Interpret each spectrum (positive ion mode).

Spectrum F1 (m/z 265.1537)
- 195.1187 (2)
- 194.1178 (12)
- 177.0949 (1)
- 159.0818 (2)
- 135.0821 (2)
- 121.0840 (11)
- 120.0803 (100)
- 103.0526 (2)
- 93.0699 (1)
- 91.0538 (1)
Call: Fragment formulas: 194.1178 C11H16NO2+, 120.0803 C8H10N+. Ion formula probably C14H21N2O3+. RT 224 s.

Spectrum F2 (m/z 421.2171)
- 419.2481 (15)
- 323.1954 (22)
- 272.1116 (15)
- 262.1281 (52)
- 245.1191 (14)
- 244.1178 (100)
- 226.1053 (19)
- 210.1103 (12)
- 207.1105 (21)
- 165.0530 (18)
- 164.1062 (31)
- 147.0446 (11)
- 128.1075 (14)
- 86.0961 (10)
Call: Fragments with one fitting formula: 128.1075 C7H14NO+, 86.0961 C5H12N+. No confident formula. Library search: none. RT 170 s.

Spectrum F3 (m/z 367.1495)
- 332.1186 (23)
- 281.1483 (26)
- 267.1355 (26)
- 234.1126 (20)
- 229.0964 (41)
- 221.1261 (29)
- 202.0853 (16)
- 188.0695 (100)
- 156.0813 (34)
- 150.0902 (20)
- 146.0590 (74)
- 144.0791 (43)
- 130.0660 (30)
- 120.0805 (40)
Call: Mass differences fit C3H2O3 to 281.1483. Peaks explained: 229.0964 C13H13N2O2+, 188.0695 C11H10NO2+, 146.0590 C9H8NO+, 120.0805 C8H10N+. Tentatively 1-beta-D-Glucopyranosyl-L-tryptophan, NC(Cc1cn(C2OC(CO)C(O)C(O)C2O)c2ccccc12)C(=O)O (C17H22N2O7, [M+H]+). Likely class: Nucleoside and nucleotide analogues. RT 45 s.
Possible structures for C17H22N2O7 [M+H]+ (probability): 1-beta-D-Glucopyranosyl-L-tryptophan, NC(Cc1cn(C2OC(CO)C(O)C(O)C2O)c2ccccc12)C(=O)O 66%; Tryptophan 2-C-mannoside, NC(Cc1c(C2OC(CO)C(O)C(O)C2O)[nH]c2ccccc12)C(=O)O 9%; something else 25%

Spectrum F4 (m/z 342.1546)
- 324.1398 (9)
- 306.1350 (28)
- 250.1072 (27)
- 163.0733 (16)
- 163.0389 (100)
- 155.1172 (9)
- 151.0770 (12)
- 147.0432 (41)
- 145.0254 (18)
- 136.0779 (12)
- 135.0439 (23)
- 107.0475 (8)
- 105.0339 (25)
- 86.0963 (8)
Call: Ion formula probably C16H24NO7+. This spectrum alone may not be enough to confirm it. RT 113 s.

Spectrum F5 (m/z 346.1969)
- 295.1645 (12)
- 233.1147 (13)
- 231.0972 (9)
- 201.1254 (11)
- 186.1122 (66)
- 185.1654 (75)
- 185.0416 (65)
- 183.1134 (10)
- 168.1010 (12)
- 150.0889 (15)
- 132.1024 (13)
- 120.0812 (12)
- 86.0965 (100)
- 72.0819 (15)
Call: Assigned ions: 186.1122 C9H16NO3+, 185.1654 C10H21N2O+, 168.1010 C9H14NO2+, 132.1024 C6H14NO2+, 120.0812 C8H10N+, 86.0965 C5H12N+. Tentatively Leu-Asp-Val, CC(C)CC(N)C(=O)NC(CC(=O)O)C(=O)NC(C(=O)O)C(C)C or a related isomer (C15H27N3O6, [M+H]+). RT 35 s.

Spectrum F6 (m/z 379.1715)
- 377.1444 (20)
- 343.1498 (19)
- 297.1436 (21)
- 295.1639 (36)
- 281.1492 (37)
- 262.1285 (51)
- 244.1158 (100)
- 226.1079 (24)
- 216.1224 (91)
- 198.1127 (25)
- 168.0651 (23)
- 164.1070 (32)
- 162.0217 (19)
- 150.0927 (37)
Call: Mass differences fit 2 H2O to 343.1498. Fragments with one fitting formula: 164.1070 C10H14NO+. No confident formula. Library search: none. RT 31 s.

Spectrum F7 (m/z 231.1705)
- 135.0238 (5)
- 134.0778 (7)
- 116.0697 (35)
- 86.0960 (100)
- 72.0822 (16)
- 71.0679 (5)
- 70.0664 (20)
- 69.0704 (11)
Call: Fragment formulas: 116.0697 C5H10NO2+, 86.0960 C5H12N+, 69.0704 C5H9+. Tentatively H-Ile-Val-OH, CCC(C)C(N)C(=O)NC(C(=O)O)C(C)C or a related isomer (C11H22N2O3, [M+H]+). Likely class: Carboxylic acids and derivatives. RT 46 s.
Possible structures for C11H22N2O3 [M+H]+ (probability): H-Ile-Val-OH, CCC(C)C(N)C(=O)NC(C(=O)O)C(C)C 11%; Leucylvaline, CC(C)CC(N)C(=O)NC(C(=O)O)C(C)C 9%; something else 80%

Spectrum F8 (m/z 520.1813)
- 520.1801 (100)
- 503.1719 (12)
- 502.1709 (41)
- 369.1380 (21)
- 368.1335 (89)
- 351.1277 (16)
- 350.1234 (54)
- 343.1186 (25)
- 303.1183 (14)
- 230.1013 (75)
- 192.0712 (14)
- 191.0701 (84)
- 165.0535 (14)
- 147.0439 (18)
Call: Mass differences fit H2O to 502.1709. Likely formula C25H29NO11 ([M+H]+, ion C25H30NO11+). RT 179 s.

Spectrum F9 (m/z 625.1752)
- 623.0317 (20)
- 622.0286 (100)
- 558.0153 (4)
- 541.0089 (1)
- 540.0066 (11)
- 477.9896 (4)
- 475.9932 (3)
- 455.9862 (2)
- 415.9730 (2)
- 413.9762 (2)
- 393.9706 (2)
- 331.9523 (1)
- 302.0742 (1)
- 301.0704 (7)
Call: The ion is C28H33O16+. Much of the strong signal is not assigned to this ion. RT 112 s.

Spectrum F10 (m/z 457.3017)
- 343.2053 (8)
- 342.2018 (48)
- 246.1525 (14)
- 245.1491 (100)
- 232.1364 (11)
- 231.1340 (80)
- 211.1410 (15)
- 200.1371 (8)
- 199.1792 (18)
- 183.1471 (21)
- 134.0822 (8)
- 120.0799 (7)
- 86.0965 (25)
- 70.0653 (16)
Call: Fragments with one fitting formula: 120.0799 C8H10N+, 86.0965 C5H12N+, 70.0653 C4H8N+. Commonly read as 86.0965 (leucine or isoleucine immonium), 70.0653 (proline immonium), though other structures fit. No confident formula. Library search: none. RT 222 s.

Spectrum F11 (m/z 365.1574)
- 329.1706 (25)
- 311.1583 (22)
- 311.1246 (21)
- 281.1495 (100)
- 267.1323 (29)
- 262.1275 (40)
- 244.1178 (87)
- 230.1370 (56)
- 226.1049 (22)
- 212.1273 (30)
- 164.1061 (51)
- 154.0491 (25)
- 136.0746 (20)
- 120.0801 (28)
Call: Mass differences fit 3 H2O to 311.1246. Fragments with one fitting formula: 120.0801 C8H10N+. Commonly read as 120.0801 (phenylalanine immonium), though other structures fit. No confident formula. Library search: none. RT 31 s.

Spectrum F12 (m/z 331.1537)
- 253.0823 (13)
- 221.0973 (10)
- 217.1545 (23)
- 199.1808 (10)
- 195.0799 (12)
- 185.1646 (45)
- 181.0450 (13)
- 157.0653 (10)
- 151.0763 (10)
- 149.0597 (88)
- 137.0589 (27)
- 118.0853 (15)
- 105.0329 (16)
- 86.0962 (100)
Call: Fragments with one fitting formula: 118.0853 C5H12NO2+, 86.0962 C5H12N+. Commonly read as 86.0962 (leucine or isoleucine immonium), though other structures fit. No confident formula. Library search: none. RT 217 s.

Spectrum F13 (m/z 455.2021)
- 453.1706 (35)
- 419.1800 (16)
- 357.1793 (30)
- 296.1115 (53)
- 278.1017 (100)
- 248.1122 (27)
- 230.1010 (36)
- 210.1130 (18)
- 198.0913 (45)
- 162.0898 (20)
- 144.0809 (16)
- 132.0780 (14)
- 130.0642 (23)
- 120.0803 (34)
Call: Mass differences fit 2 H2O to 419.1800. Fragments: 296.1115 C14H18NO6+, 278.1017 C14H16NO5+. Likely formula C21H30N2O9 ([M+H]+, ion C21H31N2O9+). RT 215 s.

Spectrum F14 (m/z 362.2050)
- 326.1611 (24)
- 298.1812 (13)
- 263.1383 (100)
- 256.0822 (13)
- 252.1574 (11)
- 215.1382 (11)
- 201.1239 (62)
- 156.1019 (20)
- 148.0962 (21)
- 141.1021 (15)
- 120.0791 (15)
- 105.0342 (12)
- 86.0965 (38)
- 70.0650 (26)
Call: Fragments with one fitting formula: 156.1019 C8H14NO2+, 148.0962 C6H14NO3+, 141.1021 C7H13N2O+, 86.0965 C5H12N+, 70.0650 C4H8N+. Commonly read as 86.0965 (leucine or isoleucine immonium), 70.0650 (proline immonium), though other structures fit. No confident formula. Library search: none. RT 211 s.

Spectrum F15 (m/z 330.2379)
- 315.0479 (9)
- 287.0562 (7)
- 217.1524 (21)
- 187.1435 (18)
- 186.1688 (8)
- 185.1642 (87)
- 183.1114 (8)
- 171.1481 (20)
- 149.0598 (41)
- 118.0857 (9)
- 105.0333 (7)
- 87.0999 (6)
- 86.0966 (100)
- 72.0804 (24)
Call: Fragments: 185.1642 C10H21N2O+, 86.0966 C5H12N+. Tentatively Ile-Val-Val, CCC(C)C(N)C(=O)NC(C(=O)NC(C(=O)O)C(C)C)C(C)C or a related isomer (C16H31N3O4, [M+H]+). Likely class: Polypeptides. RT 201 s.
Possible structures for C16H31N3O4 [M+H]+ (probability): Leu-Val-Val, CC(C)CC(N)C(=O)NC(C(=O)NC(C(=O)O)C(C)C)C(C)C 18%; Ile-Val-Val, CCC(C)C(N)C(=O)NC(C(=O)NC(C(=O)O)C(C)C)C(C)C 10%; something else 72%

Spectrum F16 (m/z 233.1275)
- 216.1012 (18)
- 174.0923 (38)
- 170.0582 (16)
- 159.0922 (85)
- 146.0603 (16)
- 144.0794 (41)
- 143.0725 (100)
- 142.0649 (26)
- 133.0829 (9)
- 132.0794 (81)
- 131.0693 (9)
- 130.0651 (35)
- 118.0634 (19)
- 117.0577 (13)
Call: Mass differences fit NH3 to 216.1012, C3H9NO2 to 142.0649. Likely formula C13H16N2O2 ([M+H]+, ion C13H17N2O2+). This scan alone may not settle the call. RT 221 s.
Possible structures for C13H16N2O2 [M+H]+ (probability): Cc1nc(C)c(Cc2ccc(CO)o2)nc1C (in silico) 9%; 1-(furan-2-yl)-2-(3,5,6-trimethylpyrazin-2-yl)ethanol, Cc1nc(C)c(CC(O)c2ccco2)nc1C 3%; something else 88%

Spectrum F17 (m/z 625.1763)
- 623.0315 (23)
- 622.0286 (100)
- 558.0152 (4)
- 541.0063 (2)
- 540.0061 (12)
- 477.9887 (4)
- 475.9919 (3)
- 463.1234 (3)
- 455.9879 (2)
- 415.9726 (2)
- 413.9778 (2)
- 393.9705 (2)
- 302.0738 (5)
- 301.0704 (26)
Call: Mass differences fit C12H20O10 to 301.0704. Ion formula probably C28H33O16+. Much of the strong signal is not assigned to this ion. RT 173 s.

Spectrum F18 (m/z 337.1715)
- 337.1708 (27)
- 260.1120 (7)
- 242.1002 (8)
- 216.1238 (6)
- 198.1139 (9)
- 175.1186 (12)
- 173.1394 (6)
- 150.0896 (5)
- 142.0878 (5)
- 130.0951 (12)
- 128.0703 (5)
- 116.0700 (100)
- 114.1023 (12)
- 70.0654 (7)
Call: Mass differences fit C6H10O5 to 175.1186. Fragments with one fitting formula: 116.0700 C5H10NO2+, 70.0654 C4H8N+. Ranked ion formulas (unconfirmed): C12H25N4O7+ (63% of fragment height). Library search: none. RT 15 s.

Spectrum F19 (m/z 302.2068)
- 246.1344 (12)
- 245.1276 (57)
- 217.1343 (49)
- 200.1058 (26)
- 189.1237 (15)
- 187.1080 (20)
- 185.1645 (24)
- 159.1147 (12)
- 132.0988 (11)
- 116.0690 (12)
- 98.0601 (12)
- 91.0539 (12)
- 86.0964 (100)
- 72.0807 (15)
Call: Fragments: 217.1343 C13H17N2O+, 189.1237 C8H17N2O3+, 187.1080 C8H15N2O3+, 185.1645 C10H21N2O+, 86.0964 C5H12N+, 72.0807 C4H10N+. Ion formula probably C14H28N3O4+. RT 55 s.

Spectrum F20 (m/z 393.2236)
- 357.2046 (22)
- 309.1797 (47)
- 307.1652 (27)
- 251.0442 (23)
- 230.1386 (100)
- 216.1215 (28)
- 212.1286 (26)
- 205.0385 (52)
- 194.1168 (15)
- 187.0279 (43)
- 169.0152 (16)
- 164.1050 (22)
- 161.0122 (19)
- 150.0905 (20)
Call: No confident formula. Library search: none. RT 69 s.

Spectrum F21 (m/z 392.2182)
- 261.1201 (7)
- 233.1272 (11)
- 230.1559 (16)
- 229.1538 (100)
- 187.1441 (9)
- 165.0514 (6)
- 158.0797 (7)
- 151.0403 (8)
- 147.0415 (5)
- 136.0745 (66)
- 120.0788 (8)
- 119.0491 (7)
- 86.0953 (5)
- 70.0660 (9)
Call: Tentatively Tyr-Pro-Ile, CCC(C)C(NC(=O)C1CCCN1C(=O)C(N)Cc1ccc(O)cc1)C(=O)O or a related isomer (C20H29N3O5, [M+H]+). RT 203 s.
Possible structures for C20H29N3O5 [M+H]+ (probability): Tyr-Pro-Ile, CCC(C)C(NC(=O)C1CCCN1C(=O)C(N)Cc1ccc(O)cc1)C(=O)O 10%; something else 90%

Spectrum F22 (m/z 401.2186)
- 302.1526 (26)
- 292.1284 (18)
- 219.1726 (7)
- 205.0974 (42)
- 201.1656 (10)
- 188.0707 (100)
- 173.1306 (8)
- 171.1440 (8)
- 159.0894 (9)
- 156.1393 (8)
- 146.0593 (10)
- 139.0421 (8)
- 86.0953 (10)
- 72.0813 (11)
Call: Fragments with one fitting formula: 86.0953 C5H12N+, 72.0813 C4H10N+. No confident formula. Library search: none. RT 225 s.

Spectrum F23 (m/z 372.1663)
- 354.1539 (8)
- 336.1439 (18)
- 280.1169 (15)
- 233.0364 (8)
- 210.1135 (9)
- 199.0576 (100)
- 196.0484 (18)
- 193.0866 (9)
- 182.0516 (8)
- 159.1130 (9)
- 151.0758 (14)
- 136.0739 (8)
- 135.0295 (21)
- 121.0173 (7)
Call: Mass differences fit 2 H2O to 336.1439. Fragments with one fitting formula: 151.0758 C9H11O2+. No confident formula. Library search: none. RT 78 s.

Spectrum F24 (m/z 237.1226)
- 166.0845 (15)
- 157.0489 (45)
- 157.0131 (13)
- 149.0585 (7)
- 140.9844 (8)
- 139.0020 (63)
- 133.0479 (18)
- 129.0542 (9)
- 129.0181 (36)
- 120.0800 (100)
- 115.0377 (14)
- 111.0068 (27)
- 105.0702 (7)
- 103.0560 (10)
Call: Fragments: 120.0800 C8H10N+, 115.0377 C5H7O3+, 111.0068 C5H3O3+. Ion formula probably C12H17N2O3+. Much of the strong signal is not assigned to this ion. RT 52 s.

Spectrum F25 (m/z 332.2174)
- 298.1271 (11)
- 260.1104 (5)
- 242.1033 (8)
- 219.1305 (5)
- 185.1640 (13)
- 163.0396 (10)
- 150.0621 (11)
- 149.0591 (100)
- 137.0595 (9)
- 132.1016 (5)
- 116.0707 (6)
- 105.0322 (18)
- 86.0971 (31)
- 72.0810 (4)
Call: Likely formula C15H29N3O5 ([M+H]+, ion C15H30N3O5+). RT 42 s.

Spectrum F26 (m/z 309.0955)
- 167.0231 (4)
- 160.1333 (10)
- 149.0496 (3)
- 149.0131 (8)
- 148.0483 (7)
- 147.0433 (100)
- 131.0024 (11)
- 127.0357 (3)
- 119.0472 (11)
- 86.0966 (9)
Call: Mass differences fit C6H10O5 to 147.0433. Fragments with one fitting formula: 160.1333 C8H18NO2+, 86.0966 C5H12N+. No confident formula. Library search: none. RT 130 s.

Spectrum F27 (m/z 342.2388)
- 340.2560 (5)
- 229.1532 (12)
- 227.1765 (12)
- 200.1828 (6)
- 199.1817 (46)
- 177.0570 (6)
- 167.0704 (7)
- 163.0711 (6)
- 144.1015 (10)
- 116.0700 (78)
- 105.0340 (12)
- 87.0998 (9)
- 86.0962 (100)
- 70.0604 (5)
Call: Peaks explained: 229.1532 C11H21N2O3+, 167.0704 C9H11O3+, 144.1015 C7H14NO2+, 116.0700 C5H10NO2+, 105.0340 C7H5O+, 86.0962 C5H12N+. Tentatively Ile-Ile-Pro, CCC(C)C(N)C(=O)NC(C(=O)N1CCCC1C(=O)O)C(C)CC or a related isomer (C17H31N3O4, [M+H]+). Likely class: Carboxylic acids and derivatives. RT 190 s.
Possible structures for C17H31N3O4 [M+H]+ (probability): Ile-Ile-Pro, CCC(C)C(N)C(=O)NC(C(=O)N1CCCC1C(=O)O)C(C)CC 24%; Ile-Leu-Pro, CCC(C)C(N)C(=O)NC(CC(C)C)C(=O)N1CCCC1C(=O)O 8%; Leu-Ile-Pro, CCC(C)C(NC(=O)C(N)CC(C)C)C(=O)N1CCCC1C(=O)O 5%; Leu-Leu-Pro, CC(C)CC(N)C(=O)NC(CC(C)C)C(=O)N1CCCC1C(=O)O 5%; something else 58%

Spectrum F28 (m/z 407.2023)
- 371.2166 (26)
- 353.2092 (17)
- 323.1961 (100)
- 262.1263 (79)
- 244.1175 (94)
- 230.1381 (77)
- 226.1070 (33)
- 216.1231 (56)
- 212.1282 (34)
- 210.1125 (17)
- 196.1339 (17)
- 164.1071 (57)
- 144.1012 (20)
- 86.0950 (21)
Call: Fragments with one fitting formula: 164.1071 C10H14NO+. Ranked ion formulas (unconfirmed): C17H31N2O9+ (84% of fragment height). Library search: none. RT 189 s.

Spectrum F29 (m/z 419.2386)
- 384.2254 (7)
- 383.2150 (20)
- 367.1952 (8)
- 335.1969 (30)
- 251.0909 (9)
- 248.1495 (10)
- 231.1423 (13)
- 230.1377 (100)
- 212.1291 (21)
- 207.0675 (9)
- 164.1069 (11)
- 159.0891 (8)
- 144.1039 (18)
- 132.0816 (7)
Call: Assigned ions: 335.1969 C18H27N2O4+, 230.1377 C11H20NO4+. Likely formula C19H34N2O8 ([M+H]+, ion C19H35N2O8+). RT 221 s.

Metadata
Source given for the study: food fermentation metagenome
Acquired on: maXis
Preparation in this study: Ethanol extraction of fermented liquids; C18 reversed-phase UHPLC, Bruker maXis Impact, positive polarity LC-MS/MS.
Sample metadata: food ontology: zinfindel, red; method: C18 RP-UHPLC, positive mode, maXis Impact; setting: beverage; extract: ethanol; material: Wine_table_red
Project: GFOP - Food - Plate3 fermentedLQ
